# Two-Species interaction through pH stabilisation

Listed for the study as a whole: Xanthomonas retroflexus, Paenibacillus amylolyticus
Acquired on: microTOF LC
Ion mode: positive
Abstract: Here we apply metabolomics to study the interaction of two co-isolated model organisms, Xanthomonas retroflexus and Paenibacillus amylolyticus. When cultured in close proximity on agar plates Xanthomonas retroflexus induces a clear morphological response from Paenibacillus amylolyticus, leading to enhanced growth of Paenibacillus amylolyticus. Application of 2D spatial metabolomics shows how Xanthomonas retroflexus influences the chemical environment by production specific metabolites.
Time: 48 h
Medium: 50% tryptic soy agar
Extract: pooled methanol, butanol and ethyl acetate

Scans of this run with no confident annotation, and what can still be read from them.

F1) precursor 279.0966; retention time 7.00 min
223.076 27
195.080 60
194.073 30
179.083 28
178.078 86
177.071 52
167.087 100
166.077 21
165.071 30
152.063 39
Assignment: Reads as calcium adduct ion (CaC13H19O4+). Estimated probability 0.59.

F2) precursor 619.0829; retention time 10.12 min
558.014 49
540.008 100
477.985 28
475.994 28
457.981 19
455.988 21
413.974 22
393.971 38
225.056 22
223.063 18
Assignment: Reads as inorganic or metal-containing ion. Estimated probability 0.80.
